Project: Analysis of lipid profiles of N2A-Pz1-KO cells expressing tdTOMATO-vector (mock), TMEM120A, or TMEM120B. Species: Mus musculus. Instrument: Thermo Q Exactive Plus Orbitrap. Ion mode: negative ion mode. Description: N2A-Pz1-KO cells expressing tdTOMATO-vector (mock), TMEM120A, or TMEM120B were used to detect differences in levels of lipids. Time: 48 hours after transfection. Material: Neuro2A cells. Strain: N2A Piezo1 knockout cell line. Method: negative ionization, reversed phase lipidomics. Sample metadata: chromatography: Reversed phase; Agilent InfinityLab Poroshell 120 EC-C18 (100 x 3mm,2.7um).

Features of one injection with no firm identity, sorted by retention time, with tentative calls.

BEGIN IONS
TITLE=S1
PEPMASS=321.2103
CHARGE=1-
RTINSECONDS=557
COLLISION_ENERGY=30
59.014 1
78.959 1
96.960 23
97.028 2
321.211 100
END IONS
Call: Tentative composition C16H33O4S-. Likely class: Organic sulfuric acids and derivatives. Estimated probability 0.54.
Peak assignments: 59.014 = C2H3O2- | 96.960 = HO4S- | 321.211 = C16H33O4S- precursor
Possible structures for C16H34O4S [M-H]- (probability): Hexadecyl sulfate, CCCCCCCCCCCCCCCCOS(=O)(=O)O (8%) | 2-hexyldecyl hydrogen sulfate, CCCCCCCCC(CCCCCC)COS(=O)(=O)O (3%) | something else (89%)

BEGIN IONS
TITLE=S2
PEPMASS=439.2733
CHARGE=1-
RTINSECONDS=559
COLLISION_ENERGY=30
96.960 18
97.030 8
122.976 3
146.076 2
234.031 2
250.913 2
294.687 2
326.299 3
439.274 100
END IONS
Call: Ranked ion formulas (unconfirmed): C21H43O7S-, score 0.17. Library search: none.

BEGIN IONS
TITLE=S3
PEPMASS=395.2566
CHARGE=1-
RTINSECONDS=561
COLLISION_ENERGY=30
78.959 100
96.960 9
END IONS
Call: Ranked ion formulas (unconfirmed): C19H40O6P-, score 0.67. Top candidate: [M-H]- of C19H41O6P. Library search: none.

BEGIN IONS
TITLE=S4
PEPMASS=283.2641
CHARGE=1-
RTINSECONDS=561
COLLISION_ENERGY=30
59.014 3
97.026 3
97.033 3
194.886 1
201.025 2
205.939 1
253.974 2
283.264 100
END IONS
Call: Tentative composition C18H35O2-. A better scan would help confirm this.

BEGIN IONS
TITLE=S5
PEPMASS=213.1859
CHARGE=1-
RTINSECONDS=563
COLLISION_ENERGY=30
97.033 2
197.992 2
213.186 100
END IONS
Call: Tentative composition C13H25O2-. A better scan would help confirm this.

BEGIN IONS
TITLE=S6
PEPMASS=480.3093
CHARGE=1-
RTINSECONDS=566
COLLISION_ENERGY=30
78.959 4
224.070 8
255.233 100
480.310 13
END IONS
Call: C23H47NO7P-; most likely C23H48NO7P as [M-H]-. No structure assigned. Likely class: Glycerophospholipids. Estimated probability 0.99.
Peak assignments: 224.070 = C7H15NO5P- | 255.233 = C16H31O2- | 480.310 = C23H47NO7P- precursor
Possible structures for C23H48NO7P [M-H]- (probability): CCCCCCCCCCCCCCCC(=O)OCC(O)COP(=O)(O)OCCN(C)C (30%) | something else (70%)

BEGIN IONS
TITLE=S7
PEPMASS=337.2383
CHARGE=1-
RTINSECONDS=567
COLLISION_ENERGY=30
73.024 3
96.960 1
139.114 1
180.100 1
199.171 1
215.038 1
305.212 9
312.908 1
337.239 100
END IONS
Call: Neutral losses: CH4O to 305.212. Ranked ion formulas (unconfirmed): C20H33O4-, score 0.81. Top candidate: [M-H]- of C20H34O4. Assuming C20H33O4-: peaks explained: 305.212 C19H29O3-, 199.171 C12H23O2-, 139.114 C9H15O-. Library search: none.

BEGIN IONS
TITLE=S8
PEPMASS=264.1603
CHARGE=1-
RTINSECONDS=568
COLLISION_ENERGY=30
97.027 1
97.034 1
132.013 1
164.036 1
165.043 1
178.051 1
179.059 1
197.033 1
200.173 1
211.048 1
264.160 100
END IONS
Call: C15H22NO3-; most likely C15H23NO3 as [M-H]-. No structure assigned.

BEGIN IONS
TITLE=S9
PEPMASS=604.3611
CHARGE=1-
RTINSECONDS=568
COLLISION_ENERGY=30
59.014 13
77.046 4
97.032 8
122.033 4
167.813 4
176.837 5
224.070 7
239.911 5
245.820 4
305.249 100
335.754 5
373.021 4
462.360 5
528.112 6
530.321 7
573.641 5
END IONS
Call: By mass alone: 59.014 C2H3O2-. Ranked ion formulas (unconfirmed): C32H50N3O8-, score 0.12. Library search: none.

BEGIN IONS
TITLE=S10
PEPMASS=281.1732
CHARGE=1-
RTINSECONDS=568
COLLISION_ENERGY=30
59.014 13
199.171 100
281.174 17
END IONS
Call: Tentative composition C14H26NaO4-. This ion alone may not settle the call. Estimated probability 0.71.
Peak assignments: 59.014 = C2H3O2- | 199.171 = C12H23O2- loss of C2H3NaO2 | 281.174 = C14H26NaO4- precursor

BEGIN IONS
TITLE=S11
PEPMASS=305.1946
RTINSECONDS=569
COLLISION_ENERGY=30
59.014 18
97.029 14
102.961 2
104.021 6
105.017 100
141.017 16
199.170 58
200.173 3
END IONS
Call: By mass alone: 59.014 C2H3O2-. No confident formula. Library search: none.

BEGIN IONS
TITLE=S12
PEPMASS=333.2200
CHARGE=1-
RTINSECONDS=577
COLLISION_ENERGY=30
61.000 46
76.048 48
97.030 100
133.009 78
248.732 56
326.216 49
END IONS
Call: Tentative composition C18H34ClO3-. This ion alone may not settle the call. Much of the strong signal is not assigned to this ion.

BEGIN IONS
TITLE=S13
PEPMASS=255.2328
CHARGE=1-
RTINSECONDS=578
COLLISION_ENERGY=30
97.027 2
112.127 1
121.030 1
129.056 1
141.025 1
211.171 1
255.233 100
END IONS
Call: Tentative composition C16H31O2-. Possibly formed in the source.

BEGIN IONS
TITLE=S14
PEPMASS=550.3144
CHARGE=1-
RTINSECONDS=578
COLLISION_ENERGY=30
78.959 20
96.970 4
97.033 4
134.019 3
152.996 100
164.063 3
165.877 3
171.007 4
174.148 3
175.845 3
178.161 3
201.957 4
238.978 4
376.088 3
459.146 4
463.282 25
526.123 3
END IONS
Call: C26H49NO9P-; most likely C26H50NO9P as [M-H]-. No structure assigned. Likely class: Glycerophospholipids. Estimated probability 0.97.
Peak assignments: 78.959 = O3P- | 152.996 = C3H6O5P- | 171.007 = C3H8O6P- | 463.282 = C23H44O7P- loss of C3H5NO2

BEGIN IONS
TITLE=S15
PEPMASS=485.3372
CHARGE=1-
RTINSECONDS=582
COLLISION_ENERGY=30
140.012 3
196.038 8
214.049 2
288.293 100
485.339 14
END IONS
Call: Ranked ion formulas (unconfirmed): C22H50N2O7P-, score 0.37. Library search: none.

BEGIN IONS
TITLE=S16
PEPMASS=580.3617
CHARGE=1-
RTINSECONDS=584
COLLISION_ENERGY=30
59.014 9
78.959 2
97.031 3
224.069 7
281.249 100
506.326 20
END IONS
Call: A weak lead: LPC 18:1, C26H52NO7P, [M+CH3COO]-. Estimated probability 0.58.
Peak assignments: 59.014 = C2H3O2- | 224.069 = C7H15NO5P- | 281.249 = C18H33O2- | 506.326 = C25H49NO7P- loss of C3H6O2

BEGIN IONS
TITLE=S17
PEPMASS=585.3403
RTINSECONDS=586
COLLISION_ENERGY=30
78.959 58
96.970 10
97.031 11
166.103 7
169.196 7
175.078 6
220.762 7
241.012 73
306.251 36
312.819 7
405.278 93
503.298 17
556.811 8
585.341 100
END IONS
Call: C27H54O11P-; most likely C27H55O11P as [M-H]-. No structure assigned. Likely class: Glycerophospholipids. Estimated probability 0.94.
Peak assignments: 78.959 = O3P- | 96.970 = H2O4P- | 169.196 = C12H25- | 241.012 = C6H10O8P- | 405.278 = C21H42O5P- | 503.298 = C22H48O10P- loss of C5H6O | 585.341 = C27H54O11P- precursor

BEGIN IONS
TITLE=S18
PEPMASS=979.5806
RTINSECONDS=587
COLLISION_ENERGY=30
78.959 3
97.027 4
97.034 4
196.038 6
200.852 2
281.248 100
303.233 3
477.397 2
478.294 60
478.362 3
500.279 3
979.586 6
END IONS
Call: Tentative composition C46H90N2NaO14P2-. This ion alone may not settle the call. Estimated probability 0.82.
Peak assignments: 97.027 = C3H6NaO2- | 281.248 = C18H33O2- | 979.586 = C46H90N2NaO14P2- precursor

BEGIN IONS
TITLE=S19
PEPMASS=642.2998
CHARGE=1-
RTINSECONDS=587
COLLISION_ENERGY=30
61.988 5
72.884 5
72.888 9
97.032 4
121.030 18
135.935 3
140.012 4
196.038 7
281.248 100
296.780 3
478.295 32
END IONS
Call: Likely the lipid LPE 22:4 (C27H48NO7P, [M+CF3COO]-). This ion alone may not settle the call. Estimated probability 0.87.
Peak assignments: 97.032 = C2H6FO3- | 281.248 = C18H33O2-
